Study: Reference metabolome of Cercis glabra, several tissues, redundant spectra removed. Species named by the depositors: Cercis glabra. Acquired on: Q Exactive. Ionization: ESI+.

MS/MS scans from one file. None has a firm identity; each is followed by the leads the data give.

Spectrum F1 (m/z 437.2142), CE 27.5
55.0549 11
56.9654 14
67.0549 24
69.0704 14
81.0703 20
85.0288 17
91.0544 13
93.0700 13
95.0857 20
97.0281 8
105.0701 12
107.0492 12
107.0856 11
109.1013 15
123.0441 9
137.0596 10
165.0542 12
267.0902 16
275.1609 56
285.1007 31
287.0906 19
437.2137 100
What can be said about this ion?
Tentative composition C21H34NaO8+.
Peak assignments: 55.0549: C4H7+; 67.0549: C5H7+; 69.0704: C5H9+; 81.0703: C6H9+; 85.0288: C4H5O2+; 91.0544: C7H7+; 93.0700: C7H9+; 95.0857: C7H11+; 97.0281: C5H5O2+; 105.0701: C8H9+; 107.0492: C7H7O+; 107.0856: C8H11+; 109.1013: C8H13+; 123.0441: C7H7O2+; 137.0596: C8H9O2+; 165.0542: C9H9O3+; 275.1609: C15H24NaO3+ loss of C6H10O5; 437.2137: C21H34NaO8+ precursor

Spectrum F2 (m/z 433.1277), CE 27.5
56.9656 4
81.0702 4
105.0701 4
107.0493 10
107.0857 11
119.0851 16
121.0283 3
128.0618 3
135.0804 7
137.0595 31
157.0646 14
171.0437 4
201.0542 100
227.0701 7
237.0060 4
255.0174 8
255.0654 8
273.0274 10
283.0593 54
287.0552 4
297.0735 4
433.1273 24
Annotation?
By mass alone: 135.0804 C9H11O+, 119.0851 C9H11+, 107.0857 C8H11+, 107.0493 C7H7O+. Tentative formulas, best first: C17H25N2O9S+ 0.16. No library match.

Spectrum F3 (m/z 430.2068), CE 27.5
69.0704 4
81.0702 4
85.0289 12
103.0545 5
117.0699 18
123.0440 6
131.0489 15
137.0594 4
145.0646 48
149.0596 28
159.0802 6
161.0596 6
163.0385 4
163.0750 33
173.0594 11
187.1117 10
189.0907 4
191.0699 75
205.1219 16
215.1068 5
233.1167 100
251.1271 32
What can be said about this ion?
Tentative composition C20H32NO9+.
Peak assignments: 69.0704: C5H9+; 81.0702: C6H9+; 85.0289: C4H5O2+; 103.0545: C8H7+; 117.0699: C9H9+; 123.0440: C7H7O2+; 131.0489: C9H7O+; 145.0646: C10H9O+; 149.0596: C9H9O2+; 159.0802: C11H11O+; 161.0596: C10H9O2+; 163.0385: C9H7O3+; 163.0750: C10H11O2+; 173.0594: C11H9O2+; 187.1117: C13H15O+; 189.0907: C12H13O2+; 191.0699: C11H11O3+; 205.1219: C13H17O2+; 215.1068: C14H15O2+; 233.1167: C14H17O3+ loss of C6H15NO6; 251.1271: C14H19O4+ loss of C6H13NO5

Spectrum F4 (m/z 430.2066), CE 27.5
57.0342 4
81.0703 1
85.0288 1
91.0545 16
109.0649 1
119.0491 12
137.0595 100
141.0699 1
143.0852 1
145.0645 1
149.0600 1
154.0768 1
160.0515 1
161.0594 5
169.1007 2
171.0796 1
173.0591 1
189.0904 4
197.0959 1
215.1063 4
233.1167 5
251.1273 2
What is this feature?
Likely formula C20H28O9 ([M+NH4]+, ion C20H32NO9+).
Peak assignments: 91.0545: C7H7+; 119.0491: C8H7O+; 137.0595: C8H9O2+; 161.0594: C10H9O2+; 189.0904: C12H13O2+; 233.1167: C14H17O3+ loss of C6H15NO6

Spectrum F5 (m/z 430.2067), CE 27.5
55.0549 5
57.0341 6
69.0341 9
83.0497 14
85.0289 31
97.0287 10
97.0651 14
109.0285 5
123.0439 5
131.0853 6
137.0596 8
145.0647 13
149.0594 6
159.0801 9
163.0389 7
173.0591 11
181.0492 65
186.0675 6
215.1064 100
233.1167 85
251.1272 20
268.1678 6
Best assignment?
Tentative composition C20H32NO9+.
Peak assignments: 55.0549: C4H7+; 57.0341: C3H5O+; 69.0341: C4H5O+; 83.0497: C5H7O+; 85.0289: C4H5O2+; 97.0287: C5H5O2+; 97.0651: C6H9O+; 109.0285: C6H5O2+; 123.0439: C7H7O2+; 131.0853: C10H11+; 137.0596: C8H9O2+; 145.0647: C10H9O+; 149.0594: C9H9O2+; 159.0801: C11H11O+; 163.0389: C9H7O3+; 173.0591: C11H9O2+; 181.0492: C9H9O4+; 215.1064: C14H15O2+; 233.1167: C14H17O3+ loss of C6H15NO6; 251.1272: C14H19O4+ loss of C6H13NO5

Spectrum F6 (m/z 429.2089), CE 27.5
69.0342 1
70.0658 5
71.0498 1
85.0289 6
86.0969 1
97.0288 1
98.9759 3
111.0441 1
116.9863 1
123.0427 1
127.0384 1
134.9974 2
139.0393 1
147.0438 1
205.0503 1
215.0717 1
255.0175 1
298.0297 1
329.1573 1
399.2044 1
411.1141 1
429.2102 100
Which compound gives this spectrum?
By mass alone: 139.0393 C7H7O3+, 111.0441 C6H7O2+, 97.0288 C5H5O2+, 86.0969 C5H12N+, 85.0289 C4H5O2+, 71.0498 C4H7O+, 70.0658 C4H8N+, 69.0342 C4H5O+. Formula: undetermined. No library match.

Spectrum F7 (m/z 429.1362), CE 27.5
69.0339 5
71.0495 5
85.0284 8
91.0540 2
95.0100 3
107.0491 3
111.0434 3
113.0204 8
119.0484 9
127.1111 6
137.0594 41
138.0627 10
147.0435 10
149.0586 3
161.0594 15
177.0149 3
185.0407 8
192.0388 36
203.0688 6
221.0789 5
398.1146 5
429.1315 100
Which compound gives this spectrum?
By mass alone: 107.0491 C7H7O+, 91.0540 C7H7+, 85.0284 C4H5O2+, 71.0495 C4H7O+, 69.0339 C4H5O+. Formula: undetermined. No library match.

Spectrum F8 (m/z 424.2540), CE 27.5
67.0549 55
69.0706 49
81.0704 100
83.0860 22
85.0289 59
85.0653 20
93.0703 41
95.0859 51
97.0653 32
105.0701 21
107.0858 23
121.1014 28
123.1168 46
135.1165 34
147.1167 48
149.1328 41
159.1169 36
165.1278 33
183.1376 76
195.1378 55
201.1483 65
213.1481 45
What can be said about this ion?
Likely formula C19H34O9 ([M+NH4]+, ion C19H38NO9+).
Peak assignments: 67.0549: C5H7+; 69.0706: C5H9+; 81.0704: C6H9+; 83.0860: C6H11+; 85.0289: C4H5O2+; 85.0653: C5H9O+; 93.0703: C7H9+; 95.0859: C7H11+; 97.0653: C6H9O+; 105.0701: C8H9+; 107.0858: C8H11+; 121.1014: C9H13+; 123.1168: C9H15+; 135.1165: C10H15+; 147.1167: C11H15+; 149.1328: C11H17+; 159.1169: C12H15+; 165.1278: C11H17O+; 183.1376: C11H19O2+; 195.1378: C12H19O2+; 201.1483: C11H21O3+; 213.1481: C12H21O3+

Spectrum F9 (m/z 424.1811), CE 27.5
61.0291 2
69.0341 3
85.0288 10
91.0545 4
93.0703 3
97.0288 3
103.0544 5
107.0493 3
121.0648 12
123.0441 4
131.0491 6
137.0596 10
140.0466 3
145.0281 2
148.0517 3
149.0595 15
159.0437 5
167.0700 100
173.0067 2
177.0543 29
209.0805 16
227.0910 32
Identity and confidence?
[M+NH4]+ of C17H26O11; a weak lead is COc1cc(C(O)C(CO)OC2OC(CO)C(O)C(O)C2O)cc(OC)c1O or something close to it.
Possible structures for C17H26O11 [M+NH4]+ (probability): 0.15 COc1cc(C(O)C(O)CO)cc(OC)c1OC1OC(CO)C(O)C(O)C1O; 0.13 COc1cc(C(O)C(CO)OC2OC(CO)C(O)C(O)C2O)cc(OC)c1O; 0.12 COc1cc(C(OC2OC(CO)C(O)C(O)C2O)C(O)CO)cc(OC)c1O; 0.03 COc1cc(C(O)C(O)COC2OC(CO)C(O)C(O)C2O)cc(OC)c1O; 0.57 other
Peak assignments: 85.0288: C4H5O2+; 103.0544: C8H7+; 121.0648: C8H9O+; 131.0491: C9H7O+; 137.0596: C8H9O2+; 149.0595: C9H9O2+; 159.0437: C10H7O2+; 167.0700: C9H11O3+; 177.0543: C10H9O3+; 209.0805: C11H13O4+; 227.0910: C11H15O5+ loss of C6H15NO6

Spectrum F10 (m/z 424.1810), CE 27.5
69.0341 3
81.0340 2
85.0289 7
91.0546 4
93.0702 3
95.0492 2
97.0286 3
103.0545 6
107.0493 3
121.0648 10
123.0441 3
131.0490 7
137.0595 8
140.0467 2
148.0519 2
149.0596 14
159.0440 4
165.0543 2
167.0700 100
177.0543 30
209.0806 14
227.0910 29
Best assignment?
[M+NH4]+ of C17H26O11; a weak lead is COc1cc(C(O)C(CO)OC2OC(CO)C(O)C(O)C2O)cc(OC)c1O or something close to it.
Possible structures for C17H26O11 [M+NH4]+ (probability): 0.15 COc1cc(C(O)C(O)CO)cc(OC)c1OC1OC(CO)C(O)C(O)C1O; 0.13 COc1cc(C(O)C(CO)OC2OC(CO)C(O)C(O)C2O)cc(OC)c1O; 0.12 COc1cc(C(OC2OC(CO)C(O)C(O)C2O)C(O)CO)cc(OC)c1O; 0.03 COc1cc(C(O)C(O)COC2OC(CO)C(O)C(O)C2O)cc(OC)c1O; 0.57 other
Peak assignments: 85.0289: C4H5O2+; 91.0546: C7H7+; 103.0545: C8H7+; 121.0648: C8H9O+; 131.0490: C9H7O+; 137.0595: C8H9O2+; 149.0596: C9H9O2+; 159.0440: C10H7O2+; 167.0700: C9H11O3+; 177.0543: C10H9O3+; 209.0806: C11H13O4+; 227.0910: C11H15O5+ loss of C6H15NO6

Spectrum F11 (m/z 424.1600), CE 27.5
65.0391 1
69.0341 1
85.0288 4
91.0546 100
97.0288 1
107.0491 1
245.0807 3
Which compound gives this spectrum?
Likely trichocarpin, O=C(OCc1ccccc1)c1cc(O)ccc1OC1OC(CO)C(O)C(O)C1O or a close isomer (C20H22O9, [M+NH4]+).
Possible structures for C20H22O9 [M+NH4]+ (probability): 0.19 trichocarpin, O=C(OCc1ccccc1)c1cc(O)ccc1OC1OC(CO)C(O)C(O)C1O; 0.05 O=C(OCc1ccccc1)c1c(O)cccc1OC1OC(CO)C(O)C(O)C1O; 0.03 O=C(OCc1ccccc1)c1ccc(O)c(OC2OC(CO)C(O)C(O)C2O)c1; 0.73 other
Peak assignments: 91.0546: C7H7+

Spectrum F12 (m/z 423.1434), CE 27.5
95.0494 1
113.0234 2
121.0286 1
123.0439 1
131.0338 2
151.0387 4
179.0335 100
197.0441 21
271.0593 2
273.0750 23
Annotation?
Tentative formulas, best first: C24H23O7+ 0.88; C16H27N2O9S+ 0.10. Under C24H23O7+: fragments: 273.0750 C15H13O5+, 197.0441 C9H9O5+, 179.0335 C9H7O4+. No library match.

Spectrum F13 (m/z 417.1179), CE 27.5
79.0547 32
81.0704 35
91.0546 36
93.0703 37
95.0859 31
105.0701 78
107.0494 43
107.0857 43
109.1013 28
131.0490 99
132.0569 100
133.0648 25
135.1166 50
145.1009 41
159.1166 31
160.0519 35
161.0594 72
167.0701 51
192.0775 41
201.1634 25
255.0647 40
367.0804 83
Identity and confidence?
Tentative composition C21H21O9+. This spectrum alone may not be enough to confirm it.
Possible structures for C21H20O9 [M+H]+ (probability): 0.23 Cleomiscosin C, COc1cc(C2Oc3c(OC)cc4ccc(=O)oc4c3OC2CO)cc(OC)c1O; 0.11 Clemiscosin D, COc1cc(C2Oc3c(c(OC)cc4ccc(=O)oc34)OC2CO)cc(OC)c1O; 0.66 other
Peak assignments: 79.0547: C6H7+; 81.0704: C6H9+; 91.0546: C7H7+; 93.0703: C7H9+; 95.0859: C7H11+; 105.0701: C8H9+; 107.0494: C7H7O+; 107.0857: C8H11+; 109.1013: C8H13+; 131.0490: C9H7O+; 132.0569: C9H8O+•; 133.0648: C9H9O+; 135.1166: C10H15+; 145.1009: C11H13+; 159.1166: C12H15+; 160.0519: C10H8O2+•; 161.0594: C10H9O2+; 167.0701: C9H11O3+; 192.0775: C11H12O3+•; 255.0647: C15H11O4+ loss of C6H10O5; 367.0804: C20H15O7+ loss of CH6O2

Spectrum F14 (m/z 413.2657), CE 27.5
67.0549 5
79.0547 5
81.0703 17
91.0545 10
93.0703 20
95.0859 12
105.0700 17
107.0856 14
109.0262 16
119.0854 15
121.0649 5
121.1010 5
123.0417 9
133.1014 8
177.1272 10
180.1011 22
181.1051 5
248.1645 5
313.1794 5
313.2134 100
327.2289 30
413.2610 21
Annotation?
Tentative composition C24H38NaO4+.
Possible structures for C24H38O4 [M+Na]+ (probability): 0.11 3a,7k-chenodeoxy-cholic-acid, CC(CCC(=O)O)C1CCC2C3C(=O)CC4CC(O)CCC4(C)C3CCC12C; 0.05 Apocholic acid, CC(CCC(=O)O)C1CCC2=C3CCC4CC(O)CCC4(C)C3CC(O)C21C; 0.04 12-Ketolithocholic acid, CC(CCC(=O)O)C1CCC2C3CCC4CC(O)CCC4(C)C3CC(=O)C12C; 0.80 other
Peak assignments: 67.0549: C5H7+; 79.0547: C6H7+; 81.0703: C6H9+; 91.0545: C7H7+; 93.0703: C7H9+; 95.0859: C7H11+; 105.0700: C8H9+; 107.0856: C8H11+; 109.0262: C4H6NaO2+; 119.0854: C9H11+; 121.0649: C8H9O+; 121.1010: C9H13+; 123.0417: C5H8NaO2+; 133.1014: C10H13+; 177.1272: C12H17O+; 313.2134: C19H30NaO2+ loss of C5H8O2; 327.2289: C20H32NaO2+ loss of C4H6O2

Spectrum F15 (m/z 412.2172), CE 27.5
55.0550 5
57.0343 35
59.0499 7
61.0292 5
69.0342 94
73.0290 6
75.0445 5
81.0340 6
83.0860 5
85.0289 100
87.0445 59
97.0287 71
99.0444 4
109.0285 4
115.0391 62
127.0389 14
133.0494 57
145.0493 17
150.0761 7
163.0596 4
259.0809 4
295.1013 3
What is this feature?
[M+NH4]+ of C17H30O10; a weak lead is CC(C)=CCCOC1OC(COC2OCC(O)(CO)C2O)C(O)C(O)C1O or something close to it. Likely class: Fatty Acyls.
Peak assignments: 55.0550: C4H7+; 57.0343: C3H5O+; 59.0499: C3H7O+; 61.0292: C2H5O2+; 69.0342: C4H5O+; 73.0290: C3H5O2+; 75.0445: C3H7O2+; 81.0340: C5H5O+; 83.0860: C6H11+; 85.0289: C4H5O2+; 87.0445: C4H7O2+; 97.0287: C5H5O2+; 109.0285: C6H5O2+; 115.0391: C5H7O3+; 127.0389: C6H7O3+; 133.0494: C5H9O4+; 145.0493: C6H9O4+; 150.0761: C5H12NO4+

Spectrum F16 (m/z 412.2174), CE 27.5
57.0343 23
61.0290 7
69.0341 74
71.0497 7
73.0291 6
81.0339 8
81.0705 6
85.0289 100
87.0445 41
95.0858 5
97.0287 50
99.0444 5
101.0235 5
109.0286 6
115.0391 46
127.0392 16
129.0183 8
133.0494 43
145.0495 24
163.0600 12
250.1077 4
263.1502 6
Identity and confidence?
[M+NH4]+ of C17H30O10; a weak lead is CC(C)=CCCOC1OC(COC2OCC(O)(CO)C2O)C(O)C(O)C1O or something close to it. Likely class: Fatty Acyls.
Peak assignments: 57.0343: C3H5O+; 61.0290: C2H5O2+; 69.0341: C4H5O+; 71.0497: C4H7O+; 73.0291: C3H5O2+; 81.0339: C5H5O+; 81.0705: C6H9+; 85.0289: C4H5O2+; 87.0445: C4H7O2+; 95.0858: C7H11+; 97.0287: C5H5O2+; 99.0444: C5H7O2+; 101.0235: C4H5O3+; 109.0286: C6H5O2+; 115.0391: C5H7O3+; 127.0392: C6H7O3+; 129.0183: C5H5O4+; 133.0494: C5H9O4+; 145.0495: C6H9O4+; 163.0600: C6H11O5+; 263.1502: C12H23O6+ loss of C5H11NO4

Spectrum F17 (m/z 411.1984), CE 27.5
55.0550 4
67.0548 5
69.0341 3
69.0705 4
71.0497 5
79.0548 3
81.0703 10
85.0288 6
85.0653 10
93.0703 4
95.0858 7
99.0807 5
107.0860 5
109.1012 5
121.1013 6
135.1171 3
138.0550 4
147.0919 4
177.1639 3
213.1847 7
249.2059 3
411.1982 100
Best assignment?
By mass alone: 147.0919 C9H11N2+, 138.0550 C7H8NO2+, 135.1171 C10H15+, 121.1013 C9H13+, 109.1012 C8H13+, 107.0860 C8H11+, 99.0807 C6H11O+, 95.0858 C7H11+, 93.0703 C7H9+, 85.0653 C5H9O+, 85.0288 C4H5O2+, 81.0703 C6H9+, 79.0548 C6H7+, 71.0497 C4H7O+, 69.0705 C5H9+, 69.0341 C4H5O+, 67.0548 C5H7+, 55.0550 C4H7+. Tentative formulas, best first: C16H31N2O10+ 0.09. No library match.

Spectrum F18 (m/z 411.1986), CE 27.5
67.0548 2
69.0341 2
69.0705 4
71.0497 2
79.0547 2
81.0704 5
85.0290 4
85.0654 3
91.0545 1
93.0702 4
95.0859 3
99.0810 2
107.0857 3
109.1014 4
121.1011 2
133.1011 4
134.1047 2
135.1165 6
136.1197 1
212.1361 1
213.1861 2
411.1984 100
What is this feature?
By mass alone: 135.1165 C10H15+, 133.1011 C10H13+, 121.1011 C9H13+, 109.1014 C8H13+, 107.0857 C8H11+, 99.0810 C6H11O+, 95.0859 C7H11+, 93.0702 C7H9+, 91.0545 C7H7+, 85.0654 C5H9O+, 85.0290 C4H5O2+, 81.0704 C6H9+, 79.0547 C6H7+, 71.0497 C4H7O+, 69.0705 C5H9+, 69.0341 C4H5O+, 67.0548 C5H7+. Tentative formulas, best first: C19H32NaO8+ 0.27. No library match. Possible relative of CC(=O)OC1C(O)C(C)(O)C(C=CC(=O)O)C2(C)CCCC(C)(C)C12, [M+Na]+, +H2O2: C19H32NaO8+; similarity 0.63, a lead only.

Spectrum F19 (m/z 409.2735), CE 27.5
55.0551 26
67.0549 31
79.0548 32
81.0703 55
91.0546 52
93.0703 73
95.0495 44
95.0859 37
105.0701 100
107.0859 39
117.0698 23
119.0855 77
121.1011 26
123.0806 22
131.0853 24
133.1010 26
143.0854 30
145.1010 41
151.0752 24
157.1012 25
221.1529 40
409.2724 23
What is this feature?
Likely formula C27H36O3 ([M+H]+, ion C27H37O3+).
Possible structures for C27H36O3 [M+H]+ (probability): 0.23 Apo-10'-violaxanthal, CC(C=CC=O)=CC=CC=C(C)C=CC=C(C)C=CC12OC1(C)CC(O)CC2(C)C; 0.05 CC(C=CC=O)=CC=CC=C(C)C=CC=C(C)C1C=C2C(C)(C)CC(O)CC2(C)O1 (in silico); 0.03 CC(=O)CCCC(C)(C)C(=O)C=CC(C)=CC=CC(C)=CC=CC=C(C)C=CC=O; 0.69 other
Peak assignments: 55.0551: C4H7+; 67.0549: C5H7+; 79.0548: C6H7+; 81.0703: C6H9+; 91.0546: C7H7+; 93.0703: C7H9+; 95.0495: C6H7O+; 95.0859: C7H11+; 105.0701: C8H9+; 107.0859: C8H11+; 117.0698: C9H9+; 119.0855: C9H11+; 121.1011: C9H13+; 123.0806: C8H11O+; 131.0853: C10H11+; 133.1010: C10H13+; 143.0854: C11H11+; 145.1010: C11H13+; 151.0752: C9H11O2+; 157.1012: C12H13+; 221.1529: C14H21O2+ loss of C13H16O; 409.2724: C27H37O3+ precursor

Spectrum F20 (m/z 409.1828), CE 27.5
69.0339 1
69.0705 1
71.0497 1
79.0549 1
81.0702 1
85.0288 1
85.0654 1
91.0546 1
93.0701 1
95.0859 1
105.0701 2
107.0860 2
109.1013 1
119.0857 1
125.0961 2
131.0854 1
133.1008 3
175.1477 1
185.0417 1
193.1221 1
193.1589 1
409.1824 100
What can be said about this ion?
By mass alone: 133.1008 C10H13+, 131.0854 C10H11+, 125.0961 C8H13O+, 119.0857 C9H11+, 109.1013 C8H13+, 107.0860 C8H11+, 105.0701 C8H9+, 95.0859 C7H11+, 93.0701 C7H9+, 91.0546 C7H7+, 85.0654 C5H9O+, 85.0288 C4H5O2+, 81.0702 C6H9+, 79.0549 C6H7+, 71.0497 C4H7O+, 69.0705 C5H9+, 69.0339 C4H5O+. Tentative formulas, best first: C25H29O3S+ 0.27; C19H30NaO8+ 0.15. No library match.

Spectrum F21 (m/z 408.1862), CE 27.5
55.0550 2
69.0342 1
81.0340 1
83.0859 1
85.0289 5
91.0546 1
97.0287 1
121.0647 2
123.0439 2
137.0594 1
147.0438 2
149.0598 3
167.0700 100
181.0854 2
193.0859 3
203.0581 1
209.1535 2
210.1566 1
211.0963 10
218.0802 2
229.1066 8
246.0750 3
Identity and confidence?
[M+NH4]+ of C17H26O10; a weak lead is COc1cc(CC(O)CO)cc(OC)c1OC1OC(CO)C(O)C(O)C1O or something close to it.
Possible structures for C17H26O10 [M+NH4]+ (probability): 0.51 COc1cc(CC(O)CO)cc(OC)c1OC1OC(CO)C(O)C(O)C1O; 0.10 Todatriol glucoside, COc1cc(CC(O)COC2OC(CO)C(O)C(O)C2O)cc(O)c1OC; 0.06 COc1cc(CC(O)COC2OC(CO)C(O)C(O)C2O)cc(OC)c1O; 0.33 other
Peak assignments: 85.0289: C4H5O2+; 167.0700: C9H11O3+; 211.0963: C11H15O4+ loss of C6H15NO6; 229.1066: C11H17O5+ loss of C6H13NO5

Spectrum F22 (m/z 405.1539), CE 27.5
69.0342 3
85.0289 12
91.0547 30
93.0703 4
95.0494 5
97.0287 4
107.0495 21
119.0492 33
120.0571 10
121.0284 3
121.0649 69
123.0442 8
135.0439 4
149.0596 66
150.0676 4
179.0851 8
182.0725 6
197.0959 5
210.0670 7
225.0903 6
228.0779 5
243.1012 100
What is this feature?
Likely Desoxyrhaponticin, COc1ccc(C=Cc2cc(O)cc(OC3OC(CO)C(O)C(O)C3O)c2)cc1 or a close isomer (C21H24O8, [M+H]+). Likely class: Stilbenes.
Peak assignments: 85.0289: C4H5O2+; 91.0547: C7H7+; 95.0494: C6H7O+; 107.0495: C7H7O+; 119.0492: C8H7O+; 121.0649: C8H9O+; 123.0442: C7H7O2+; 135.0439: C8H7O2+; 149.0596: C9H9O2+; 179.0851: C14H11+; 197.0959: C14H13O+; 225.0903: C15H13O2+ loss of C6H12O6; 243.1012: C15H15O3+ loss of C6H10O5
